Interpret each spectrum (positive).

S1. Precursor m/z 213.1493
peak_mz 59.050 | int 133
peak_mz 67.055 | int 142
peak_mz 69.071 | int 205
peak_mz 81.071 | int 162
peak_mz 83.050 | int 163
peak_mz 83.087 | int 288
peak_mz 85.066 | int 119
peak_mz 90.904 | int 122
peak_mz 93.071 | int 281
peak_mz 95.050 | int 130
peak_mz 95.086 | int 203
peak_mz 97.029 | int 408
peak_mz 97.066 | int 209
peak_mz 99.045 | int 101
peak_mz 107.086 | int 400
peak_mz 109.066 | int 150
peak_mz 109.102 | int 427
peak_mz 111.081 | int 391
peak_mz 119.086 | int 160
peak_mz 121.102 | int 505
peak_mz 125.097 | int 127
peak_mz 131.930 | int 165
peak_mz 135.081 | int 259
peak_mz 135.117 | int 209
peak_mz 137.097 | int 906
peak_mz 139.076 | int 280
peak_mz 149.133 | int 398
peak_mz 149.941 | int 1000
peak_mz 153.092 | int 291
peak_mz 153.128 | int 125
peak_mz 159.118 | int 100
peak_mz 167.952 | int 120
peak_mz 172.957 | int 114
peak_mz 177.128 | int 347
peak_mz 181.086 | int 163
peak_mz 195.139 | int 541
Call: Ion C12H21O3+, likely [M+H]+ of C12H20O3; structure open. (p = 0.83). It comes off at 512 s.
Fragment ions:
  59.050 C3H7O+
  67.055 C5H7+
  69.071 C5H9+
  81.071 C6H9+
  83.050 C5H7O+
  83.087 C6H11+
  85.066 C5H9O+
  93.071 C7H9+
  95.050 C6H7O+
  95.086 C7H11+
  97.029 C5H5O2+
  97.066 C6H9O+
  99.045 C5H7O2+
  107.086 C8H11+
  109.066 C7H9O+
  109.102 C8H13+
  111.081 C7H11O+
  119.086 C9H11+ (loss of C3H10O3)
  125.097 C8H13O+ (loss of C4H8O2)
  135.081 C9H11O+ (loss of C3H10O2)
  135.117 C10H15+ (loss of C2H6O3)
  139.076 C8H11O2+ (loss of C4H10O)
  149.133 C11H17+ (loss of CH2O2 + H2O)
  153.092 C9H13O2+ (loss of C3H8O)
  153.128 C10H17O+ (loss of C2H4O2)
  159.118 C12H15+ (loss of 3 H2O)
  177.128 C12H17O+ (loss of 2 H2O)
  195.139 C12H19O2+ (loss of H2O)

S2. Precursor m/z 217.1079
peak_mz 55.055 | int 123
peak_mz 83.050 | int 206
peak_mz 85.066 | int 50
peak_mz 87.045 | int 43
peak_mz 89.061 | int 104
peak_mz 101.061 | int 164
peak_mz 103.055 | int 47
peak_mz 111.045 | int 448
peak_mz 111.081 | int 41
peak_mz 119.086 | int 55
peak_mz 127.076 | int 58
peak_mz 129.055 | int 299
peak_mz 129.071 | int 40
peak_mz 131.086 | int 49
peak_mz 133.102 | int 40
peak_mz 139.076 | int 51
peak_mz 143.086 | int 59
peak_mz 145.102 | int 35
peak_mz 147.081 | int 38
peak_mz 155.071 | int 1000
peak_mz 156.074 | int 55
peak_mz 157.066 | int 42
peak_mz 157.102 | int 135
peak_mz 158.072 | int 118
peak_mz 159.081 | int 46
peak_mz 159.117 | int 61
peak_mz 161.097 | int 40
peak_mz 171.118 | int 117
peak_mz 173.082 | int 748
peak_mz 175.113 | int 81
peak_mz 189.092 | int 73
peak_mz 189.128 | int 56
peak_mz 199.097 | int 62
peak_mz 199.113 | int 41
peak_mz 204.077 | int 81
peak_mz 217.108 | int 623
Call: Tentatively Lactone G (AA-DEG), O=C1CCCCC(=O)OCCOCCO1 or a related isomer (C10H16O5, [M+H]+). (p = 0.60). It comes off at 490 s.
Fragment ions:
  55.055 C4H7+
  83.050 C5H7O+
  85.066 C5H9O+
  87.045 C4H7O2+
  89.061 C4H9O2+
  101.061 C5H9O2+
  103.055 C8H7+
  111.045 C6H7O2+
  111.081 C7H11O+
  119.086 C9H11+ (loss of CH6O5)
  127.076 C7H11O2+ (loss of C3H6O3)
  129.055 C6H9O3+ (loss of C4H8O2)
  139.076 C8H11O2+ (loss of C2H6O3)
  155.071 C8H11O3+ (loss of C2H6O2)
  173.082 C8H13O4+ (loss of C2H4O)
  199.097 C10H15O4+ (loss of H2O)
  217.108 precursor
Structure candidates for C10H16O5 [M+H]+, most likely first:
  Lactone G (AA-DEG), O=C1CCCCC(=O)OCCOCCO1 35%
  none of these 65%

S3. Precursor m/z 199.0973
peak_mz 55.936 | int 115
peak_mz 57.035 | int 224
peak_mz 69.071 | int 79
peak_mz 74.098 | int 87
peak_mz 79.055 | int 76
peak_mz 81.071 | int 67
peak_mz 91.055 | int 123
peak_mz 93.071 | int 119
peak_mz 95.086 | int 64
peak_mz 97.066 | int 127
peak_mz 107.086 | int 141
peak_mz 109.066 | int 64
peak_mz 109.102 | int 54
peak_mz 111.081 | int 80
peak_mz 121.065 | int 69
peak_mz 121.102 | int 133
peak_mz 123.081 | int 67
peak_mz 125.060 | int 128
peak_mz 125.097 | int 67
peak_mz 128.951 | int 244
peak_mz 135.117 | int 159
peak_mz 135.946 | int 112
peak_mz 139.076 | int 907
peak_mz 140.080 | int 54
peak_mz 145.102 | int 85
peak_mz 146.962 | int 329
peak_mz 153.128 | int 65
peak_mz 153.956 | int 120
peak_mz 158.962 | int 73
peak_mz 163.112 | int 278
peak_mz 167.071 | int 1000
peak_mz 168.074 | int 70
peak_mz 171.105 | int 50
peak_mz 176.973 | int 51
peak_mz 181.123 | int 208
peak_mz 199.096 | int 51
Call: Ion C10H15O4+, likely [M+H]+ of C10H14O4; structure open. (p = 0.80). It comes off at 482 s.
Fragment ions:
  57.035 C3H5O+
  69.071 C5H9+
  79.055 C6H7+
  81.071 C6H9+
  91.055 C7H7+
  93.071 C7H9+
  95.086 C7H11+
  97.066 C6H9O+
  107.086 C8H11+ (loss of C2H4O4)
  109.066 C7H9O+ (loss of C3H6O3)
  109.102 C8H13+ (loss of C2H2O4)
  111.081 C7H11O+ (loss of C3H4O3)
  121.065 C8H9O+ (loss of C2H6O3)
  125.060 C7H9O2+ (loss of C3H6O2)
  125.097 C8H13O+ (loss of C2H2O3)
  139.076 C8H11O2+ (loss of C2H4O2)
  167.071 C9H11O3+ (loss of CH4O)
  199.096 precursor

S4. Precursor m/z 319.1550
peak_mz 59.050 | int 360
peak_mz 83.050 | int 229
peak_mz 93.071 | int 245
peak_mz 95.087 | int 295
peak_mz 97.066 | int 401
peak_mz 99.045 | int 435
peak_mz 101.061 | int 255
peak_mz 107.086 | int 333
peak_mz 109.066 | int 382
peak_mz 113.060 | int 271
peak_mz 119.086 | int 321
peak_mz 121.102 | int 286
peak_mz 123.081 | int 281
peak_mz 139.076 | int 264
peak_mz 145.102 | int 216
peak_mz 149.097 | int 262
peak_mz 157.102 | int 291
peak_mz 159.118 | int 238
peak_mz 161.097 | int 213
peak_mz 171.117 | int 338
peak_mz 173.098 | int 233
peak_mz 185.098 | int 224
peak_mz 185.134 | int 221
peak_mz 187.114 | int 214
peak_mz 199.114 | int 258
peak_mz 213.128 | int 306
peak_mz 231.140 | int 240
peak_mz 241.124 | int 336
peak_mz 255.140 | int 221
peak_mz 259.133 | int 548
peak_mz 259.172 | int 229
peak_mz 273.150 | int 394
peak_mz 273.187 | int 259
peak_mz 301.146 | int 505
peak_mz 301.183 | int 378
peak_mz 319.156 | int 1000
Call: Best ion formula, uncertain: C18H23O5+. (p = 0.74). It comes off at 510 s.
Fragment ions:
  59.050 C3H7O+
  83.050 C5H7O+
  93.071 C7H9+
  95.087 C7H11+
  97.066 C6H9O+
  99.045 C5H7O2+
  101.061 C5H9O2+
  107.086 C8H11+
  109.066 C7H9O+
  113.060 C6H9O2+
  119.086 C9H11+
  139.076 C8H11O2+
  145.102 C11H13+
  149.097 C10H13O+
  157.102 C12H13+
  159.118 C12H15+
  161.097 C11H13O+
  171.117 C13H15+
  173.098 C12H13O+
  185.098 C13H13O+
  185.134 C14H17+
  187.114 C13H15O+
  199.114 C14H15O+
  213.128 C15H17O+
  231.140 C15H19O2+ (loss of C3H4O3)
  241.124 C16H17O2+ (loss of C2H6O3)
  255.140 C17H19O2+ (loss of CH2O2 + H2O)
  259.133 C16H19O3+ (loss of C2H4O2)
  273.150 C17H21O3+ (loss of CH2O2)
  301.146 C18H21O4+ (loss of H2O)
  319.156 precursor
Structure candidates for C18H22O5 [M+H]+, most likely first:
  Eurycolactone D, CC1CC(=O)C2(C)C1=CC(=O)C1(C)C3C(=O)OC(C3C)C(O)C21 15%
  none of these 85%

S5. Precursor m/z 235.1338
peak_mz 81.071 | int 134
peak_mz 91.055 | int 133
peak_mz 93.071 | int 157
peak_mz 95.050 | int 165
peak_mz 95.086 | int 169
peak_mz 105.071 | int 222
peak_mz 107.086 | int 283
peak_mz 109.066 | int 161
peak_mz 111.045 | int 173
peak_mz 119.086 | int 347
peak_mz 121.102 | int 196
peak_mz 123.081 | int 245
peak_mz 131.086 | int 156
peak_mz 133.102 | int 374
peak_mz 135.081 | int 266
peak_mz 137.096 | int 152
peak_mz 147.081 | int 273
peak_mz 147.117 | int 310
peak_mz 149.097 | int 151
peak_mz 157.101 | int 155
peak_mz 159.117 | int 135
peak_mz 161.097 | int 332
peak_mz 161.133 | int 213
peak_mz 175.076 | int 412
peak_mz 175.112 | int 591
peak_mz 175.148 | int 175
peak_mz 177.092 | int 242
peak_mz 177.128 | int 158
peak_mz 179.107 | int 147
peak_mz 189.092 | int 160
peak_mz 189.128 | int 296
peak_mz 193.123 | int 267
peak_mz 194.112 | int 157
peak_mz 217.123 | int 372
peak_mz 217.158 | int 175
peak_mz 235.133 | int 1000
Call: The ion is C14H19O3+. This scan alone may not settle the call. (p = 0.98). It comes off at 500 s.
Fragment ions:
  81.071 C6H9+
  91.055 C7H7+
  93.071 C7H9+
  95.050 C6H7O+
  95.086 C7H11+
  105.071 C8H9+
  107.086 C8H11+
  109.066 C7H9O+
  111.045 C6H7O2+
  119.086 C9H11+
  131.086 C10H11+
  135.081 C9H11O+
  147.081 C10H11O+ (loss of C4H8O2)
  147.117 C11H15+ (loss of C3H4O3)
  149.097 C10H13O+ (loss of C4H6O2)
  157.101 C12H13+ (loss of C2H6O3)
  159.117 C12H15+ (loss of C2H4O3)
  161.097 C11H13O+ (loss of C3H6O2)
  161.133 C12H17+ (loss of C2H2O3)
  175.076 C11H11O2+ (loss of C3H8O)
  175.112 C12H15O+ (loss of C2H4O2)
  177.092 C11H13O2+ (loss of C3H6O)
  177.128 C12H17O+ (loss of C2H2O2)
  179.107 C11H15O2+ (loss of C3H4O)
  189.092 C12H13O2+ (loss of C2H6O)
  189.128 C13H17O+ (loss of CH2O2)
  193.123 C12H17O2+ (loss of C2H2O)
  217.123 C14H17O2+ (loss of H2O)
  235.133 precursor

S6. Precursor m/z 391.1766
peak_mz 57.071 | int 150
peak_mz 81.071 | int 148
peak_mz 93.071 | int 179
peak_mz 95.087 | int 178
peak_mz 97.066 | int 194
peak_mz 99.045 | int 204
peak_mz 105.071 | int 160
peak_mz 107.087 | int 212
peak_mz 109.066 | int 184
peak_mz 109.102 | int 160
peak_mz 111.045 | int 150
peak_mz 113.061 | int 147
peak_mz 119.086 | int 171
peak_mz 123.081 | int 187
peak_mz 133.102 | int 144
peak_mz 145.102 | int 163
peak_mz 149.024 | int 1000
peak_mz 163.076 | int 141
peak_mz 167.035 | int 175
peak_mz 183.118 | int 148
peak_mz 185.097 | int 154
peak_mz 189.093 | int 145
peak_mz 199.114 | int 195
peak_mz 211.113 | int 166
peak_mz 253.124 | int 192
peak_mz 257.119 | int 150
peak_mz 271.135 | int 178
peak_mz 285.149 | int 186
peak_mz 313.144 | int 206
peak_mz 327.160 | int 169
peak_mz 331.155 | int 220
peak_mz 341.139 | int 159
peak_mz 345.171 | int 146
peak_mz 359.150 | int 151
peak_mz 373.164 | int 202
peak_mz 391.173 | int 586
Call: Ion C21H27O7+, likely [M+H]+ of C21H26O7; structure open. (p = 0.86). It comes off at 491 s.
Fragment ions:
  57.071 C4H9+
  81.071 C6H9+
  93.071 C7H9+
  95.087 C7H11+
  97.066 C6H9O+
  99.045 C5H7O2+
  105.071 C8H9+
  107.087 C8H11+
  109.066 C7H9O+
  109.102 C8H13+
  111.045 C6H7O2+
  113.061 C6H9O2+
  119.086 C9H11+
  145.102 C11H13+
  149.024 C8H5O3+
  163.076 C10H11O2+
  167.035 C8H7O4+
  183.118 C14H15+
  185.097 C13H13O+
  189.093 C12H13O2+
  199.114 C14H15O+
  211.113 C15H15O+
  253.124 C17H17O2+
  257.119 C16H17O3+
  271.135 C17H19O3+
  285.149 C18H21O3+
  313.144 C19H21O4+ (loss of C2H6O3)
  327.160 C20H23O4+ (loss of CH2O2 + H2O)
  331.155 C19H23O5+ (loss of C2H4O2)
  341.139 C20H21O5+ (loss of CH6O2)
  345.171 C20H25O5+ (loss of CH2O2)
  359.150 C20H23O6+ (loss of CH4O)
  373.164 C21H25O6+ (loss of H2O)
  391.173 precursor
Structure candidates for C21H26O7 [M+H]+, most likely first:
  Salvinorin B, COC(=O)C1CC(O)C(=O)C2C1(C)CCC1C(=O)OC(c3ccoc3)CC12C 30%
  none of these 70%

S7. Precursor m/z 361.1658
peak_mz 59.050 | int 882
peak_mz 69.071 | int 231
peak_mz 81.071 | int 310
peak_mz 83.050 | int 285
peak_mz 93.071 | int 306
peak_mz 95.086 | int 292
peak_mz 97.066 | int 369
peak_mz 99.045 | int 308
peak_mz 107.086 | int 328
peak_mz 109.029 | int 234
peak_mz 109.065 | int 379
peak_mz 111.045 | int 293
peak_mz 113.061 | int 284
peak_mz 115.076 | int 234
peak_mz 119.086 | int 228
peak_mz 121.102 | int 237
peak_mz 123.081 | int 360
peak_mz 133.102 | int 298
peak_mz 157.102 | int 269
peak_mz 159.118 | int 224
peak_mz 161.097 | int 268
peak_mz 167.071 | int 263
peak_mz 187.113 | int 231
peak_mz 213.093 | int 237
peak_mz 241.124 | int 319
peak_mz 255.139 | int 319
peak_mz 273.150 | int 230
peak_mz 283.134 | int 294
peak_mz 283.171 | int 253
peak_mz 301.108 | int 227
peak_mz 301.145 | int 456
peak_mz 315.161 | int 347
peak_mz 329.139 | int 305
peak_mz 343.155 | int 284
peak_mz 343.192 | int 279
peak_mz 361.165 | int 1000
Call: Ion C20H25O6+, likely [M+H]+ of C20H24O6; structure open. (p = 0.89). It comes off at 510 s.
Fragment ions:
  59.050 C3H7O+
  69.071 C5H9+
  81.071 C6H9+
  83.050 C5H7O+
  93.071 C7H9+
  95.086 C7H11+
  97.066 C6H9O+
  99.045 C5H7O2+
  107.086 C8H11+
  109.029 C6H5O2+
  109.065 C7H9O+
  111.045 C6H7O2+
  113.061 C6H9O2+
  115.076 C6H11O2+
  119.086 C9H11+
  157.102 C12H13+
  159.118 C12H15+
  161.097 C11H13O+
  167.071 C9H11O3+
  187.113 C13H15O+
  213.093 C14H13O2+
  241.124 C16H17O2+
  255.139 C17H19O2+
  273.150 C17H21O3+ (loss of C3H4O3)
  283.134 C18H19O3+ (loss of C2H6O3)
  283.171 C19H23O2+ (loss of CH2O4)
  301.108 C17H17O5+ (loss of C3H8O)
  301.145 C18H21O4+ (loss of C2H4O2)
  315.161 C19H23O4+ (loss of CH2O2)
  329.139 C19H21O5+ (loss of CH4O)
  343.155 C20H23O5+ (loss of H2O)
  361.165 precursor

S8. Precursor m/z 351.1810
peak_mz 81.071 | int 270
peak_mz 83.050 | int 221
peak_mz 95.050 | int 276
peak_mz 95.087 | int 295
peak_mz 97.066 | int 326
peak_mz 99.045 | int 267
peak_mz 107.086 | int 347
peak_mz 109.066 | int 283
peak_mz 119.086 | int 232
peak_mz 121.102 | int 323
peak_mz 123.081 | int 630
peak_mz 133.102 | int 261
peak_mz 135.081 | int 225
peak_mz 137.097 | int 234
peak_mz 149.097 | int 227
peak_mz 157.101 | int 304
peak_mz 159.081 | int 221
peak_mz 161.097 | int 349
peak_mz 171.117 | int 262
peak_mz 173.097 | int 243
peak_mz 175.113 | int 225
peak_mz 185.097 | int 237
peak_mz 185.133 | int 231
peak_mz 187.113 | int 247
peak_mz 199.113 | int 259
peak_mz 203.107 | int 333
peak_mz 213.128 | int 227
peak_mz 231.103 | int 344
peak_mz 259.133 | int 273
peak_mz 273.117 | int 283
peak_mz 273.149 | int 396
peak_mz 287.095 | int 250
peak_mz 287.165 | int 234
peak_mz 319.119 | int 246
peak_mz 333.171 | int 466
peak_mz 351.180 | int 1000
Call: Best ion formula, uncertain: C19H27O6+. (p = 0.57). It comes off at 501 s.
Fragment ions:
  81.071 C6H9+
  83.050 C5H7O+
  95.050 C6H7O+
  95.087 C7H11+
  97.066 C6H9O+
  99.045 C5H7O2+
  107.086 C8H11+
  109.066 C7H9O+
  119.086 C9H11+
  135.081 C9H11O+
  149.097 C10H13O+
  157.101 C12H13+
  159.081 C11H11O+
  161.097 C11H13O+
  171.117 C13H15+
  173.097 C12H13O+
  175.113 C12H15O+
  185.097 C13H13O+
  185.133 C14H17+
  187.113 C13H15O+
  199.113 C14H15O+
  203.107 C13H15O2+
  213.128 C15H17O+
  231.103 C14H15O3+
  259.133 C16H19O3+ (loss of C3H8O3)
  273.149 C17H21O3+ (loss of C2H6O3)
  287.165 C18H23O3+ (loss of CH2O2 + H2O)
  333.171 C19H25O5+ (loss of H2O)
  351.180 precursor
Structure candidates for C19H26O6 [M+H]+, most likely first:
  C=C(C)C(=O)OC1C(O)C2OC3C=C(C)CCC3(CO)C1(C)C21CO1 37%
  CC=CC(=O)OC1C(O)C2OC3C=C(C)CCC3(CO)C1(C)C21CO1 3%
  none of these 60%

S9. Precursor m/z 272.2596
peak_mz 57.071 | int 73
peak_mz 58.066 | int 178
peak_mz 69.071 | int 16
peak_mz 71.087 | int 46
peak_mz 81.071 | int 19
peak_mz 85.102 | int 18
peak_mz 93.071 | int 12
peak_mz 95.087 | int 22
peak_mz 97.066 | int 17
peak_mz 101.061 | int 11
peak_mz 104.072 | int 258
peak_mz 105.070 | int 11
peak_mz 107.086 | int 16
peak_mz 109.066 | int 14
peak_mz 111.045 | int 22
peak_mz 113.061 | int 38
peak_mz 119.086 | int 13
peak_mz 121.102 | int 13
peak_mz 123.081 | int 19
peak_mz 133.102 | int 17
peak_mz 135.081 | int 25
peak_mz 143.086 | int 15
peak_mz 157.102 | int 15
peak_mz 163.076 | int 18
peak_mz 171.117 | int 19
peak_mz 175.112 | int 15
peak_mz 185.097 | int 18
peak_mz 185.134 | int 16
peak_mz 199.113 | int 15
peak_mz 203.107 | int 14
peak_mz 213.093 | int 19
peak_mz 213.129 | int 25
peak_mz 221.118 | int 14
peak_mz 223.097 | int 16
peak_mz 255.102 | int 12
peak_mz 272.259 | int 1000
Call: Best ion formula, uncertain: C16H34NO2+. This scan alone may not settle the call. (p = 0.75). It comes off at 495 s.
Fragment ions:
  57.071 C4H9+
  58.066 C3H8N+
  69.071 C5H9+
  71.087 C5H11+
  81.071 C6H9+
  85.102 C6H13+
  93.071 C7H9+
  95.087 C7H11+
  97.066 C6H9O+
  101.061 C5H9O2+
  104.072 C4H10NO2+
  105.070 C8H9+
  107.086 C8H11+
  109.066 C7H9O+
  113.061 C6H9O2+
  119.086 C9H11+
  272.259 precursor
Structure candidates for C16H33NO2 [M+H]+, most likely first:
  2-(Dodecyldimethylammonio)acetate, CCCCCCCCCCCC[N+](C)(C)CC(=O)[O-] 11%
  none of these 89%

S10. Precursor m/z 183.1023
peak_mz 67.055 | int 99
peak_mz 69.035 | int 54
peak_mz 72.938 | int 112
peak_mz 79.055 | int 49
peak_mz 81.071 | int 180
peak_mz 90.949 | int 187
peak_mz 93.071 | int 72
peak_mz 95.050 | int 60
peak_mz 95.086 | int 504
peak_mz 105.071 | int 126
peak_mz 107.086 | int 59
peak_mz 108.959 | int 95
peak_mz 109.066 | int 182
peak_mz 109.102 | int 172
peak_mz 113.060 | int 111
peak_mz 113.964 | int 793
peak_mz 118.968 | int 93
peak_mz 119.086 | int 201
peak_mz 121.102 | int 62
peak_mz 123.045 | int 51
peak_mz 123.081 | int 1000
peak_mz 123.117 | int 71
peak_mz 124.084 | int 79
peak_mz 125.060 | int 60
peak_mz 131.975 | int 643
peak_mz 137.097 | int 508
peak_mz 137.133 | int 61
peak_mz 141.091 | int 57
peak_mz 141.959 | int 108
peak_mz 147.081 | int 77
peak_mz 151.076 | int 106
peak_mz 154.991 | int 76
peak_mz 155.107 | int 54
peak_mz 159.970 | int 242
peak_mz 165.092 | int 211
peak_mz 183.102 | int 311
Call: Ion C10H15O3+, likely [M+H]+ of C10H14O3; structure open. (p = 0.78). It comes off at 503 s.
Fragment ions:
  67.055 C5H7+
  69.035 C4H5O+
  79.055 C6H7+
  81.071 C6H9+
  93.071 C7H9+ (loss of C3H6O3)
  95.050 C6H7O+ (loss of C4H8O2)
  95.086 C7H11+ (loss of C3H4O3)
  105.071 C8H9+ (loss of C2H6O3)
  107.086 C8H11+ (loss of C2H4O3)
  109.066 C7H9O+ (loss of C3H6O2)
  109.102 C8H13+ (loss of C2H2O3)
  113.060 C6H9O2+ (loss of C4H6O)
  119.086 C9H11+ (loss of CH2O2 + H2O)
  123.045 C7H7O2+ (loss of C3H8O)
  125.060 C7H9O2+ (loss of C3H6O)
  141.091 C8H13O2+ (loss of C2H2O)
  147.081 C10H11O+ (loss of 2 H2O)
  151.076 C9H11O2+ (loss of CH4O)
  155.107 C9H15O2+ (loss of CO)
  165.092 C10H13O2+ (loss of H2O)
  183.102 precursor

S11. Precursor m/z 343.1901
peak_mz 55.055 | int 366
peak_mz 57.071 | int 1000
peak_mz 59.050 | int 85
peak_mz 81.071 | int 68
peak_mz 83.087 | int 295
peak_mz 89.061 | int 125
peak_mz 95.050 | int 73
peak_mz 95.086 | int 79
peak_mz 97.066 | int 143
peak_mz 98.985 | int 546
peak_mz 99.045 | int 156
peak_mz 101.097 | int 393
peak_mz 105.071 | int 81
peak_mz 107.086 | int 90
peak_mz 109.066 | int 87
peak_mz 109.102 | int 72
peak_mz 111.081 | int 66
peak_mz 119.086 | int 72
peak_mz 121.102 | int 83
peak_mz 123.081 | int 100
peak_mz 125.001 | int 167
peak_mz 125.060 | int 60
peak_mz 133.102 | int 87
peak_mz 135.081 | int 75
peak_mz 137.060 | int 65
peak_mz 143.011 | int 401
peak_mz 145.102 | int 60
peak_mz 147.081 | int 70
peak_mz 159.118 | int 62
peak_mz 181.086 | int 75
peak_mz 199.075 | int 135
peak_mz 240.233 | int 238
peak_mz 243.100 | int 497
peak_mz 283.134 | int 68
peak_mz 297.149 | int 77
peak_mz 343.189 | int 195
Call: Ion C14H32O7P+, likely [M+H]+ of C14H31O7P; structure open. Likely class: Organic phosphoric acids and derivatives. (p = 0.89). It comes off at 489 s.
Fragment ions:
  55.055 C4H7+
  57.071 C4H9+
  59.050 C3H7O+
  81.071 C6H9+
  83.087 C6H11+
  89.061 C4H9O2+
  95.050 C6H7O+
  95.086 C7H11+
  97.066 C6H9O+
  98.985 H4O4P+
  99.045 C5H7O2+
  101.097 C6H13O+
  105.071 C8H9+
  107.086 C8H11+
  109.066 C7H9O+
  109.102 C8H13+
  111.081 C7H11O+
  119.086 C9H11+
  125.001 C2H6O4P+
  125.060 C7H9O2+
  135.081 C9H11O+
  137.060 C8H9O2+
  143.011 C2H8O5P+
  145.102 C11H13+
  147.081 C10H11O+
  159.118 C12H15+
  181.086 C10H13O3+
  199.075 C6H16O5P+
  243.100 C8H20O6P+
  283.134 C11H24O6P+ (loss of C3H8O)
  297.149 C12H26O6P+ (loss of C2H6O)
  343.189 precursor
Structure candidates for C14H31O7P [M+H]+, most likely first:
  bis(2-butoxyethyl) 2-hydroxyethyl phosphate, CCCCOCCOP(=O)(OCCO)OCCOCCCC 30%
  CCCCOCCOCCOP(=O)(O)OCCOCCCC (in silico) 11%
  none of these 59%

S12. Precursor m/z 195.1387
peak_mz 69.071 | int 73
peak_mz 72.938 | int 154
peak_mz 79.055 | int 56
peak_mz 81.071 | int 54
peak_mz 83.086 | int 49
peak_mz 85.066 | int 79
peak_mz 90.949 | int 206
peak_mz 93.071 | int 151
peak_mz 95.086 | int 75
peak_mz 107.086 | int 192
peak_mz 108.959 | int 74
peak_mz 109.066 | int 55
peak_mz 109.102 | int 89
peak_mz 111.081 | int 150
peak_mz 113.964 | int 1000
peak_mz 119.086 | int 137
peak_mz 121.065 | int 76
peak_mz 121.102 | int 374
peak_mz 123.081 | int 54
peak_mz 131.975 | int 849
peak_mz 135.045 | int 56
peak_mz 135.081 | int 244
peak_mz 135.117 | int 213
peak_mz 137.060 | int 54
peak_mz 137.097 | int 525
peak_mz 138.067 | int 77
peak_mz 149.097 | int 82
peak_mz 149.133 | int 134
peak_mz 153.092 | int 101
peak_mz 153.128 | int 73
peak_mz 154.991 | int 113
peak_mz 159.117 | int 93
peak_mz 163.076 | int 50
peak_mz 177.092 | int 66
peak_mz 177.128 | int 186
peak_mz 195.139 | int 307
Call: Ion C12H19O2+, likely [M+H]+ of C12H18O2; structure open. (p = 0.93). It comes off at 504 s.
Fragment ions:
  69.071 C5H9+
  79.055 C6H7+
  81.071 C6H9+
  83.086 C6H11+
  85.066 C5H9O+
  93.071 C7H9+
  95.086 C7H11+
  107.086 C8H11+ (loss of C4H8O2)
  109.066 C7H9O+ (loss of C5H10O)
  109.102 C8H13+ (loss of C4H6O2)
  111.081 C7H11O+ (loss of C5H8O)
  119.086 C9H11+ (loss of C3H8O2)
  121.065 C8H9O+ (loss of C4H10O)
  135.081 C9H11O+ (loss of C3H8O)
  135.117 C10H15+ (loss of C2H4O2)
  137.060 C8H9O2+ (loss of C4H10)
  149.097 C10H13O+ (loss of C2H6O)
  149.133 C11H17+ (loss of CH2O2)
  153.092 C9H13O2+ (loss of C3H6)
  153.128 C10H17O+ (loss of C2H2O)
  159.117 C12H15+ (loss of 2 H2O)
  177.128 C12H17O+ (loss of H2O)
  195.139 precursor

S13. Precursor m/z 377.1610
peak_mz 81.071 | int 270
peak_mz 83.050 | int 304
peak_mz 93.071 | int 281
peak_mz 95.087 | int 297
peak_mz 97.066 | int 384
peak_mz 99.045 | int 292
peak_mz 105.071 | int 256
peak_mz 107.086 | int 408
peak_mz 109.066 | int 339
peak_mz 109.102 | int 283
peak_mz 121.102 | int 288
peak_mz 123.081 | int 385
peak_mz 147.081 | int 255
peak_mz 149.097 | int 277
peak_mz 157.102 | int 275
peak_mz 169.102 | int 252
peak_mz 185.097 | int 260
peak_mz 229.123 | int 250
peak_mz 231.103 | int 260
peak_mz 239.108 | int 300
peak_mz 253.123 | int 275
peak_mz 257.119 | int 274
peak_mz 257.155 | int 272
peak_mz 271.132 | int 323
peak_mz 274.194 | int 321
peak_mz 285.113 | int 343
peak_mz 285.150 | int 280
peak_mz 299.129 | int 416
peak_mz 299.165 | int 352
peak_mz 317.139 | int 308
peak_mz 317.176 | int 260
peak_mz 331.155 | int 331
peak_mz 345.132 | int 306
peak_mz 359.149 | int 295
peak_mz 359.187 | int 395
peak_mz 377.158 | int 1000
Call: Ion C20H25O7+, likely [M+H]+ of C20H24O7; structure open. (p = 0.71). It comes off at 481 s.
Fragment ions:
  81.071 C6H9+
  83.050 C5H7O+
  93.071 C7H9+
  95.087 C7H11+
  97.066 C6H9O+
  99.045 C5H7O2+
  105.071 C8H9+
  107.086 C8H11+
  109.066 C7H9O+
  109.102 C8H13+
  147.081 C10H11O+
  149.097 C10H13O+
  157.102 C12H13+
  169.102 C13H13+
  185.097 C13H13O+
  229.123 C15H17O2+
  231.103 C14H15O3+
  239.108 C16H15O2+
  253.123 C17H17O2+
  257.119 C16H17O3+
  257.155 C17H21O2+
  271.132 C17H19O3+
  285.113 C17H17O4+ (loss of C3H8O3)
  285.150 C18H21O3+ (loss of C2H4O4)
  299.129 C18H19O4+ (loss of C2H6O3)
  299.165 C19H23O3+ (loss of CH2O4)
  317.139 C18H21O5+ (loss of C2H4O2)
  331.155 C19H23O5+ (loss of CH2O2)
  345.132 C19H21O6+ (loss of CH4O)
  359.149 C20H23O6+ (loss of H2O)
  377.158 precursor
Structure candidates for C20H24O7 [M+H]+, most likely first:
  Diosbulbin A, COC(=O)C1CC(O)CC2C1C1CC3(OC(c4ccoc4)CC23C)C(=O)O1 6%
  COC(=O)C1C2C3(C)C(=O)CC(O)C2(OC3=O)C2CCC3(C)CC12CC3=O 4%
  none of these 90%

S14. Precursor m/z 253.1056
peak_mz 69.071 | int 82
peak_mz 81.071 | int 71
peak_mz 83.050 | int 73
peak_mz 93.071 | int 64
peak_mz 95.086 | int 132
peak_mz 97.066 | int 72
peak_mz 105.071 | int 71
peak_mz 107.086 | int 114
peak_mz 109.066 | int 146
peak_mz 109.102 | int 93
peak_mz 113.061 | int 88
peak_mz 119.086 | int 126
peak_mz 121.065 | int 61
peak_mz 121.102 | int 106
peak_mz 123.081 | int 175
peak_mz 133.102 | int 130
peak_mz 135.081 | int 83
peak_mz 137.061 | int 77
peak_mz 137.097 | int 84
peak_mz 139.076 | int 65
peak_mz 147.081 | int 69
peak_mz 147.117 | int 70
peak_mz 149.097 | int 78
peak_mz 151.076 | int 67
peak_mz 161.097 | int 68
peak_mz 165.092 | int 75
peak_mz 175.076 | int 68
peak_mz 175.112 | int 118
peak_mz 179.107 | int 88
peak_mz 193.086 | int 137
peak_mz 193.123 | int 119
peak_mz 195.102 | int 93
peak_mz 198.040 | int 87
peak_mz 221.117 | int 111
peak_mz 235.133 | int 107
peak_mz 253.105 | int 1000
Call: Ion C11H18NaO5+, likely [M+Na]+ of C11H18O5; structure open. This scan alone may not settle the call. (p = 0.79). It comes off at 487 s.
Fragment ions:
  69.071 C5H9+
  81.071 C6H9+
  83.050 C5H7O+
  93.071 C7H9+
  95.086 C7H11+
  97.066 C6H9O+
  105.071 C8H9+
  107.086 C8H11+
  109.066 C7H9O+
  109.102 C8H13+
  113.061 C6H9O2+
  119.086 C9H11+
  121.065 C8H9O+
  135.081 C9H11O+
  137.061 C8H9O2+
  139.076 C8H11O2+
  147.081 C10H11O+
  149.097 C10H13O+
  151.076 C9H11O2+
  161.097 C11H13O+ (loss of H5NaO4)
  165.092 C10H13O2+ (loss of CH5NaO3)
  175.076 C11H11O2+ (loss of H7NaO3)
  179.107 C11H15O2+ (loss of H3NaO3)
  253.105 precursor

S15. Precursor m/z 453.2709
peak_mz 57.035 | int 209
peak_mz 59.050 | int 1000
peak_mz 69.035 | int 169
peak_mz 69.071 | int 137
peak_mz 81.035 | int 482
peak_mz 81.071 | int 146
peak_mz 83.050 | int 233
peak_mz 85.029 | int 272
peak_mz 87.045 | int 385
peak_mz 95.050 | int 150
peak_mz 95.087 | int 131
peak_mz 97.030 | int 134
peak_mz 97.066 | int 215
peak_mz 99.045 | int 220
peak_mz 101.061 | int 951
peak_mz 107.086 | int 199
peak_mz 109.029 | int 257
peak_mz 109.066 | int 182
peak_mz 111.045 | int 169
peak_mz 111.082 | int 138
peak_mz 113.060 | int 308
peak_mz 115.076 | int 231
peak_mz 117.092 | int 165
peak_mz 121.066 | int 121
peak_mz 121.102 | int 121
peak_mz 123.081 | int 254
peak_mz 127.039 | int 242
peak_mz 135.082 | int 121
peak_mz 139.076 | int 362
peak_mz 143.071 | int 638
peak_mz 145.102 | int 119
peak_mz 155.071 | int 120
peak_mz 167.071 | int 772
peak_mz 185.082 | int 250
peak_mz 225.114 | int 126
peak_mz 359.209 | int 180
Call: Ion C21H41O10+, likely [M+H]+ of C21H40O10; structure open. (p = 0.75). It comes off at 497 s.
Fragment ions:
  57.035 C3H5O+
  59.050 C3H7O+
  69.035 C4H5O+
  69.071 C5H9+
  81.035 C5H5O+
  81.071 C6H9+
  83.050 C5H7O+
  85.029 C4H5O2+
  87.045 C4H7O2+
  95.050 C6H7O+
  95.087 C7H11+
  97.030 C5H5O2+
  97.066 C6H9O+
  99.045 C5H7O2+
  101.061 C5H9O2+
  107.086 C8H11+
  109.029 C6H5O2+
  109.066 C7H9O+
  111.045 C6H7O2+
  111.082 C7H11O+
  113.060 C6H9O2+
  115.076 C6H11O2+
  117.092 C6H13O2+
  121.066 C8H9O+
  127.039 C6H7O3+
  135.082 C9H11O+
  139.076 C8H11O2+
  143.071 C7H11O3+
  145.102 C11H13+
  155.071 C8H11O3+
  167.071 C9H11O3+
  185.082 C9H13O4+
  225.114 C12H17O4+
  359.209 C18H31O7+ (loss of C3H10O3)

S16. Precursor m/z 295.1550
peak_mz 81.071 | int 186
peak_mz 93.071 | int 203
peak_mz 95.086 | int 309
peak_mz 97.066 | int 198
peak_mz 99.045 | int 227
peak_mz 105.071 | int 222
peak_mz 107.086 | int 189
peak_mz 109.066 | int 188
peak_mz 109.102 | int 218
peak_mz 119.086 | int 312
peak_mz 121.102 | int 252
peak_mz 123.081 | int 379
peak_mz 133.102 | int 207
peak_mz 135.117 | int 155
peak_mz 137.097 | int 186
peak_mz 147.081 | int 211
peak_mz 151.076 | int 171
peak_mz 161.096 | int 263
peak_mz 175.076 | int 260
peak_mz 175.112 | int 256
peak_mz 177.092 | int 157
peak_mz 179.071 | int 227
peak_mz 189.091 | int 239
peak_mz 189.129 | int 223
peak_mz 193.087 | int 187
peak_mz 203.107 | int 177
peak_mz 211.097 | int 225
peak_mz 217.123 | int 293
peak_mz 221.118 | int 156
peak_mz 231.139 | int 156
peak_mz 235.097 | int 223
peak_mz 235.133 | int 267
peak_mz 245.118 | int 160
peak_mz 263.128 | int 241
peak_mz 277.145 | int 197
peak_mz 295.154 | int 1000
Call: Ion C16H23O5+, likely [M+H]+ of C16H22O5; structure open. (p = 0.86). It comes off at 482 s.
Fragment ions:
  81.071 C6H9+
  93.071 C7H9+
  95.086 C7H11+
  97.066 C6H9O+
  99.045 C5H7O2+
  105.071 C8H9+
  107.086 C8H11+
  109.066 C7H9O+
  109.102 C8H13+
  119.086 C9H11+
  135.117 C10H15+
  147.081 C10H11O+
  151.076 C9H11O2+
  161.096 C11H13O+
  175.076 C11H11O2+
  175.112 C12H15O+
  177.092 C11H13O2+
  179.071 C10H11O3+
  189.091 C12H13O2+
  189.129 C13H17O+
  193.087 C11H13O3+
  203.107 C13H15O2+ (loss of C3H8O3)
  211.097 C11H15O4+ (loss of C5H8O)
  217.123 C14H17O2+ (loss of C2H6O3)
  221.118 C13H17O3+ (loss of C3H6O2)
  231.139 C15H19O2+ (loss of CH2O2 + H2O)
  235.097 C13H15O4+ (loss of C3H8O)
  235.133 C14H19O3+ (loss of C2H4O2)
  245.118 C15H17O3+ (loss of CH6O2)
  263.128 C15H19O4+ (loss of CH4O)
  277.145 C16H21O4+ (loss of H2O)
  295.154 precursor

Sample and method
Listed for the study as a whole: Synechococcus, environmental samples
Instrument: Q Exactive
Method: Pos mode, MS2
Data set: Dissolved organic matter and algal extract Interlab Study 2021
